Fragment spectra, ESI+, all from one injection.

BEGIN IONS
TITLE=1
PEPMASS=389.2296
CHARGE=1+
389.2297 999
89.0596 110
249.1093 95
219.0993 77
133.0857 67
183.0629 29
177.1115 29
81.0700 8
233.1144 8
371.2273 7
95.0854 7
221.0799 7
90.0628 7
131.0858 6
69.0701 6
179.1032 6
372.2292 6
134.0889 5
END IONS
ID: Best ion formula, uncertain: C21H34NaO5+. Observed at 254 s.
Assigned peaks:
  m/z 69.0701 C5H9+
  m/z 81.0700 C6H9+
  m/z 95.0854 C7H11+
  m/z 131.0858 C10H11+
  m/z 183.0629 C7H12NaO4+
  m/z 219.0993 C11H16NaO3+
  m/z 221.0799 C12H13O4+
  m/z 233.1144 C12H18NaO3+
  m/z 249.1093 C12H18NaO4+
  m/z 389.2297 precursor

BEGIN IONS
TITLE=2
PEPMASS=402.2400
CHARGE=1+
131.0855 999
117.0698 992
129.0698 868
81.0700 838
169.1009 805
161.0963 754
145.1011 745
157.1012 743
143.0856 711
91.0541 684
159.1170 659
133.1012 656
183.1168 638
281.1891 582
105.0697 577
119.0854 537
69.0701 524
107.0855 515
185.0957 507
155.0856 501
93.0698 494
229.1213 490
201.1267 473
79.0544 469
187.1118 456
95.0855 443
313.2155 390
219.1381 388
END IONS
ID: Best ion formula, uncertain: C21H37ClNO4+. Observed at 254 s.
Assigned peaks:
  m/z 69.0701 C5H9+
  m/z 79.0544 C6H7+
  m/z 81.0700 C6H9+
  m/z 91.0541 C7H7+
  m/z 93.0698 C7H9+
  m/z 95.0855 C7H11+
  m/z 105.0697 C8H9+
  m/z 107.0855 C8H11+
  m/z 117.0698 C9H9+
  m/z 119.0854 C9H11+
  m/z 129.0698 C10H9+
  m/z 131.0855 C10H11+
  m/z 133.1012 C10H13+
  m/z 143.0856 C11H11+
  m/z 145.1011 C11H13+
  m/z 155.0856 C12H11+
  m/z 157.1012 C12H13+
  m/z 159.1170 C12H15+
  m/z 161.0963 C11H13O+
  m/z 169.1009 C13H13+
  m/z 183.1168 C14H15+
  m/z 185.0957 C13H13O+
  m/z 187.1118 C13H15O+
  m/z 201.1267 C14H17O+
  m/z 219.1381 C14H19O2+
  m/z 281.1891 C14H30ClO3+

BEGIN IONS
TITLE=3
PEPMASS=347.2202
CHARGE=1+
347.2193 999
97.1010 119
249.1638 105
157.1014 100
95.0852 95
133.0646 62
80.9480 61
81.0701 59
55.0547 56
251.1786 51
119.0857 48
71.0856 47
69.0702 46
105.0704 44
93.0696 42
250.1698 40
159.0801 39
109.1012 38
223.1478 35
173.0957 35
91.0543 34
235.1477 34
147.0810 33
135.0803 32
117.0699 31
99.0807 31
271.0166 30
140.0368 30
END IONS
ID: Ion C19H32NaO4+, likely [M+Na]+ of C19H32O4; structure open. This scan alone may not settle the call. Observed at 259 s.
Assigned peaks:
  m/z 55.0547 C4H7+
  m/z 69.0702 C5H9+
  m/z 71.0856 C5H11+
  m/z 81.0701 C6H9+
  m/z 91.0543 C7H7+
  m/z 93.0696 C7H9+
  m/z 95.0852 C7H11+
  m/z 97.1010 C7H13+
  m/z 99.0807 C6H11O+
  m/z 105.0704 C8H9+
  m/z 109.1012 C8H13+
  m/z 117.0699 C9H9+
  m/z 119.0857 C9H11+
  m/z 133.0646 C9H9O+
  m/z 135.0803 C9H11O+
  m/z 147.0810 C10H11O+
  m/z 157.1014 C12H13+
  m/z 159.0801 C11H11O+
  m/z 173.0957 C12H13O+
  m/z 223.1478 C17H19+
  m/z 251.1786 C19H23+
  m/z 347.2193 precursor

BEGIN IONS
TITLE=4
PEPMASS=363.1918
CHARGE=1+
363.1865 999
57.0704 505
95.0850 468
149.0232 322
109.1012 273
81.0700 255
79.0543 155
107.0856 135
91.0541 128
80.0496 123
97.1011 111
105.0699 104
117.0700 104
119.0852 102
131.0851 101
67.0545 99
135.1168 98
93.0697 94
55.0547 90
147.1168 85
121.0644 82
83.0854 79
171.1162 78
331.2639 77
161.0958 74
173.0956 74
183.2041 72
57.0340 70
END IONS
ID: Low-mass fragments fit 171.1162 C13H15+, 147.1168 C11H15+, 135.1168 C10H15+, 131.0851 C10H11+, 119.0852 C9H11+, 117.0700 C9H9+, 109.1012 C8H13+, 107.0856 C8H11+, 105.0699 C8H9+, 97.1011 C7H13+, 95.0850 C7H11+, 93.0697 C7H9+, 91.0541 C7H7+, 83.0854 C6H11+, 81.0700 C6H9+, 80.0496 C5H6N+, 79.0543 C6H7+, 67.0545 C5H7+, 57.0704 C4H9+, 57.0340 C3H5O+, 55.0547 C4H7+. Often a marker: 91.0541 (benzyl or tropylium); isomers are possible. Ranked ion formulas (unconfirmed): C17H32O6P+ (96% of fragment height); C19H27N2O5+ (100% of fragment height). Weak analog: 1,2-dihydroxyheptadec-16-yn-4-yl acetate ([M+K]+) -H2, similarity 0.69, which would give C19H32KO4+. Observed at 255 s.

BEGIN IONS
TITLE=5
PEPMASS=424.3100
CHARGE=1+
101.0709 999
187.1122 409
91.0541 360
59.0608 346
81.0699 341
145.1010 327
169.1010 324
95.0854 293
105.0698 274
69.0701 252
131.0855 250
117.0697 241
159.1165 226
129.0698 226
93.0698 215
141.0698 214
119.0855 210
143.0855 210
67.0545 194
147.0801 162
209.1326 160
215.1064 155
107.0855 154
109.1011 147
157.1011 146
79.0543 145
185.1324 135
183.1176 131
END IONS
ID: Low-mass fragments fit 169.1010 C13H13+, 159.1165 C12H15+, 157.1011 C12H13+, 145.1010 C11H13+, 143.0855 C11H11+, 141.0698 C11H9+, 131.0855 C10H11+, 129.0698 C10H9+, 119.0855 C9H11+, 117.0697 C9H9+, 109.1011 C8H13+, 107.0855 C8H11+, 105.0698 C8H9+, 101.0709 C4H9N2O+, 95.0854 C7H11+, 93.0698 C7H9+, 91.0541 C7H7+, 81.0699 C6H9+, 79.0543 C6H7+, 69.0701 C5H9+, 67.0545 C5H7+, 59.0608 C2H7N2+. Often a marker: 91.0541 (benzyl or tropylium); isomers are possible. Ranked ion formulas (unconfirmed): C22H42N5OS+ (100% of fragment height). Observed at 255 s.

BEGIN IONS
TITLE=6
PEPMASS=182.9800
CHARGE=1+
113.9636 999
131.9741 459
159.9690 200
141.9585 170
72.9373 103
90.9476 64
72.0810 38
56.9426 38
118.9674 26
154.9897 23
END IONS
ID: Reads as inorganic or metal-containing ion. Observed at 256 s.

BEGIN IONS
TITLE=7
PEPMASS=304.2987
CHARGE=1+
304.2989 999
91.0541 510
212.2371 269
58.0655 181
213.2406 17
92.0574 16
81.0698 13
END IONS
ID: Likely Benzododecinium, CCCCCCCCCCCC[N+](C)(C)Cc1ccccc1 or a close isomer (C21H38N, [M]+). Class: Benzene and substituted derivatives. Observed at 256 s.
Assigned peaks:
  m/z 58.0655 C3H8N+
  m/z 91.0541 C7H7+
  m/z 212.2371 C14H30N+
  m/z 304.2989 precursor
Candidates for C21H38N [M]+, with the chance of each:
  Benzododecinium, CCCCCCCCCCCC[N+](C)(C)Cc1ccccc1 0.70
  something else 0.30

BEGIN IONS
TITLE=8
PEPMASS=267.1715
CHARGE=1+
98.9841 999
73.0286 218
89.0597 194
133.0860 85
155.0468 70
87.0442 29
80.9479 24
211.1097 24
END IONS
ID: Ranked ion formulas (unconfirmed): C12H28O4P+ (89% of fragment height); C14H28KO2+ (80% of fragment height). Top candidate: [M+H]+ of C12H27O4P. If C12H28O4P+: main product ions: 155.0468 C4H12O4P+, 98.9841 H4O4P+. Observed at 259 s.

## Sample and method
Source given for the study: environmental samples
MS platform: Q Exactive
Preparation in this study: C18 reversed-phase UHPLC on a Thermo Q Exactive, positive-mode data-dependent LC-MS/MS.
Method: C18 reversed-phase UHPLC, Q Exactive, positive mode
Title: EMP 500 Metabolomics
